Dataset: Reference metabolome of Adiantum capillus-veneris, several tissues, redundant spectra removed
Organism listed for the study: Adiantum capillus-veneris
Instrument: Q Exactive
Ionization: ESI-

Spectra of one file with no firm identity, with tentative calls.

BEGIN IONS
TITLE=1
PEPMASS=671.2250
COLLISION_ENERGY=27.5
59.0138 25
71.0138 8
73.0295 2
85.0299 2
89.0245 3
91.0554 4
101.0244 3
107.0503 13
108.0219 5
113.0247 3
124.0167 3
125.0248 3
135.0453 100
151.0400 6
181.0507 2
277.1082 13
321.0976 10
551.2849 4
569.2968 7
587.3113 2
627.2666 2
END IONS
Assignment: Low-mass fragments fit 107.0503 C7H7O-, 71.0138 C3H3O2-, 59.0138 C2H3O2-. Candidate ion formulas, none certain: C36H35N2O11-, score 0.24.

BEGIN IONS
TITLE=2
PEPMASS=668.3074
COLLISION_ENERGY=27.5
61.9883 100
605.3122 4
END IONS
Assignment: Candidate ion formulas, none certain: C36H46NO11-, score 0.72.

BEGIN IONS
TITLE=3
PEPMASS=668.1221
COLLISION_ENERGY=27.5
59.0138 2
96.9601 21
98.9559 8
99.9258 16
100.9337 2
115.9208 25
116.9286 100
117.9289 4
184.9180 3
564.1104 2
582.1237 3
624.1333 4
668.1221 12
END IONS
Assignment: Reads as inorganic or metal-containing ion. (p = 0.65)

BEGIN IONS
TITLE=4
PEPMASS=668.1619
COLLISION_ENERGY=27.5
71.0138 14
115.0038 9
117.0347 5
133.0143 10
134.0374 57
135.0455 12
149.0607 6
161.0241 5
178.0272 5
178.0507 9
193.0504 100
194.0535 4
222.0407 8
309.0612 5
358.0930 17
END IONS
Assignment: Low-mass fragments fit 115.0038 C4H3O4-, 71.0138 C3H3O2-.

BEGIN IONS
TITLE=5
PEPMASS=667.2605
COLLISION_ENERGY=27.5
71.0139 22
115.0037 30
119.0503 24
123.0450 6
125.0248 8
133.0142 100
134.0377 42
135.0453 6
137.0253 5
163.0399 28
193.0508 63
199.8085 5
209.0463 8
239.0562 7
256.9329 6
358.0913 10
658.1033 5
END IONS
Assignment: Fragment formulas: 193.0508 C10H9O4-, 163.0399 C9H7O3-, 133.0142 C4H5O5-, 119.0503 C8H7O-, 115.0037 C4H3O4-, 71.0139 C3H3O2-. Best ion formula, uncertain: C32H43O15-. (p = 0.70)

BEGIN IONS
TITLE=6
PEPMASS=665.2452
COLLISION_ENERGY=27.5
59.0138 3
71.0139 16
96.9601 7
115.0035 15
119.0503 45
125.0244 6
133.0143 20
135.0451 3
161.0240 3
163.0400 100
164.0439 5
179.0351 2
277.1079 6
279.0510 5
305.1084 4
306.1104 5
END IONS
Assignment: Likely formula C32H42O15 ([M-H]-, ion C32H41O15-). (p = 0.74)

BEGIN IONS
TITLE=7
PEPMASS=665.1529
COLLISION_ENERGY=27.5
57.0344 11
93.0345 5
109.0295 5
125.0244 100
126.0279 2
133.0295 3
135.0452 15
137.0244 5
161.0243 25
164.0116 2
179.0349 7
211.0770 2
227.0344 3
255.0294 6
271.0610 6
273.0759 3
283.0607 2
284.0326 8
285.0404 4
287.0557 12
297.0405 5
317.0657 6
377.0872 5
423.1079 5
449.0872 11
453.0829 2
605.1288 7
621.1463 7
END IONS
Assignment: Best ion formula, uncertain: C33H29O15-. (p = 0.55)

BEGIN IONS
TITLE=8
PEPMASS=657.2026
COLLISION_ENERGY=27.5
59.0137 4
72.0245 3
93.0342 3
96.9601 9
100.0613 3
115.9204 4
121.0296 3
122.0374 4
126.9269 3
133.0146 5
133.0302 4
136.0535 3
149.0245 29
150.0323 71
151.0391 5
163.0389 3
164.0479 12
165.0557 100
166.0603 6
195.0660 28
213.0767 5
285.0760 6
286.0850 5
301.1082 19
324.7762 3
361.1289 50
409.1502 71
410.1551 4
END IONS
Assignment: Low-mass fragments fit 149.0245 C8H5O3-. Candidate ion formulas, none certain: C34H33N4O8S-, score 0.09.

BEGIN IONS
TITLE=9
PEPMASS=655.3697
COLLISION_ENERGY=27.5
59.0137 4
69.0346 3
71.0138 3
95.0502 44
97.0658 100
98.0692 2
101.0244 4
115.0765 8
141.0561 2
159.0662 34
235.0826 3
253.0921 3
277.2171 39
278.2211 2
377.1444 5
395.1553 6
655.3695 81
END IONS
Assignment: Low-mass fragments fit 115.0765 C6H11O2-, 97.0658 C6H9O-, 95.0502 C6H7O-.

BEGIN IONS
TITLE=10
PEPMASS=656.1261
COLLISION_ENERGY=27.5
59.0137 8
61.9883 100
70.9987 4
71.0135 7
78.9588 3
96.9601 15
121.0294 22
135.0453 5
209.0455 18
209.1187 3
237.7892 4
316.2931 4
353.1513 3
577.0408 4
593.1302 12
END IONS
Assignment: Low-mass fragments fit 121.0294 C7H5O2-, 59.0137 C2H3O2-.

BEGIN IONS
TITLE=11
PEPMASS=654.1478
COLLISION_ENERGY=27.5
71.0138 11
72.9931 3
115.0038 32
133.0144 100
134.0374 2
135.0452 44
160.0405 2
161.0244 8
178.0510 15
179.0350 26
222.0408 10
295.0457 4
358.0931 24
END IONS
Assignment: Low-mass fragments fit 115.0038 C4H3O4-, 71.0138 C3H3O2-. Candidate ion formulas, none certain: C19H32N3O22-, score 0.09.

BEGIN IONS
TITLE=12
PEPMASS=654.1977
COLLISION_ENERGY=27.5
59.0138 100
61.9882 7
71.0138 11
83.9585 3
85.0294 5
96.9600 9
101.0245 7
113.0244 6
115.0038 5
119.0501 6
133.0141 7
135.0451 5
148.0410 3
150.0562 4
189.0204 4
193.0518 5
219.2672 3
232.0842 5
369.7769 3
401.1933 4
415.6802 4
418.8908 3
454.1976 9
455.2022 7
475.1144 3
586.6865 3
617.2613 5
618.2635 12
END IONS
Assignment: Low-mass fragments fit 101.0245 C4H5O3-, 71.0138 C3H3O2-, 59.0138 C2H3O2-.

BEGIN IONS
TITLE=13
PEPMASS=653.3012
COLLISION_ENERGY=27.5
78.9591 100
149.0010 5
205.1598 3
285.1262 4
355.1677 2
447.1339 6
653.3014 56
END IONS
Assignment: Best ion formula, uncertain: C33H51O9P2-. (p = 0.64)

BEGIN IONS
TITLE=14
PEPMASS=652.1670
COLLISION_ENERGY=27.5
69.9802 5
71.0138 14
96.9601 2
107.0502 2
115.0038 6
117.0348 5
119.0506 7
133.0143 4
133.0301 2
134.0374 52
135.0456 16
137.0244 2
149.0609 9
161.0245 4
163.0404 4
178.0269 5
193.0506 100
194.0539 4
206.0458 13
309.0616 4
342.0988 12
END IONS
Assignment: Low-mass fragments fit 115.0038 C4H3O4-, 71.0138 C3H3O2-. Candidate ion formulas, none certain: C32H30NO14-, score 0.86. Top candidate: [M-H]- of C32H31NO14.

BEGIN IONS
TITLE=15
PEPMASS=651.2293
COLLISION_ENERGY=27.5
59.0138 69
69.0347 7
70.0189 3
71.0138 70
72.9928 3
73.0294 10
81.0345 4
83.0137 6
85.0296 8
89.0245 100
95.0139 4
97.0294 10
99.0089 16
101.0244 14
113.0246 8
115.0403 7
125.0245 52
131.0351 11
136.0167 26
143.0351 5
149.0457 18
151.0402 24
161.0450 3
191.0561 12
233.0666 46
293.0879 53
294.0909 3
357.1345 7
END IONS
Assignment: Assigned ions: 293.0879 C11H17O9-, 233.0666 C9H13O7-, 125.0245 C6H5O3-, 89.0245 C3H5O3-, 71.0138 C3H3O2-, 59.0138 C2H3O2-. [M-H]- of C31H40O15; a weak lead is COc1cc(C2OCC3C(c4ccc(OC5OC(COC6OCC(O)(CO)C6O)C(O)C(O)C5O)c(OC)c4)OCC23)ccc1O or something close to it. Likely class: Lignan glycosides. (p = 0.56).
Ranked candidates for C31H40O15 [M-H]-: COc1cc(C2OCC3C(c4ccc(OC5OC(COC6OCC(O)(CO)C6O)C(O)C(O)C5O)c(OC)c4)OCC23)ccc1O 0.56; other 0.44

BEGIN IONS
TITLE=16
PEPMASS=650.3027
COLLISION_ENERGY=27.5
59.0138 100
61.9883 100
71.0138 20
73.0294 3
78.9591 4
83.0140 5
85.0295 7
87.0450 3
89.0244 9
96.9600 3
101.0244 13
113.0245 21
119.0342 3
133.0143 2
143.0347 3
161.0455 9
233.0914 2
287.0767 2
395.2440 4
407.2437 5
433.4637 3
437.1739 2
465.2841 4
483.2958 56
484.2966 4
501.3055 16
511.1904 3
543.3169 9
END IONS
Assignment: Low-mass fragments fit 113.0245 C5H5O3-, 71.0138 C3H3O2-, 59.0138 C2H3O2-. Often a marker: 113.0245 (hexuronic acid or hexose fragment); isomers are possible.

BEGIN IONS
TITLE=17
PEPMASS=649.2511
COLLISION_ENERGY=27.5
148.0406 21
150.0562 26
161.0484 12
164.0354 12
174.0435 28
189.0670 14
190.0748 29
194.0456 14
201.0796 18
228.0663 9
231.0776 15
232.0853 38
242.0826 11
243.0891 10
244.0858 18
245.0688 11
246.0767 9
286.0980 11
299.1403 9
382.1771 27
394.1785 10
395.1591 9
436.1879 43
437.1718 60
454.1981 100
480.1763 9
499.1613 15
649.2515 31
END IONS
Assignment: Low-mass fragments fit 164.0354 C8H6NO3-.

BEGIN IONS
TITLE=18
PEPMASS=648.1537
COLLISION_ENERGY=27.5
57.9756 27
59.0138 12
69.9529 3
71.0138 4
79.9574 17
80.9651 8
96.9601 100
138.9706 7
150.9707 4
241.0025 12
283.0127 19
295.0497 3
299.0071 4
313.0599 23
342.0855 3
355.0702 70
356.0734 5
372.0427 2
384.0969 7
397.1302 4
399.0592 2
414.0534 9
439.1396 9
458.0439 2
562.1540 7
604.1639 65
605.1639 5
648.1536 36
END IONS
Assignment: Mass differences fit CO2 to 604.1639. Low-mass fragments fit 59.0138 C2H3O2-.

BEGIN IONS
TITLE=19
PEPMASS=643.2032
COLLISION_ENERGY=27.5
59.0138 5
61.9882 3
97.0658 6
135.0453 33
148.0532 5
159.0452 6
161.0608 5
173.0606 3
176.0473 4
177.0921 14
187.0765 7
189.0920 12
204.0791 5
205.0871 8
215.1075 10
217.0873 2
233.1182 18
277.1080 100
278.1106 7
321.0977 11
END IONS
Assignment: Fragment formulas: 277.1080 C15H17O5-, 233.1182 C14H17O3-, 215.1075 C14H15O2-, 189.0920 C12H13O2-, 177.0921 C11H13O2-, 135.0453 C8H7O2-. Best ion formula, uncertain: C32H35O14-. (p = 0.83)
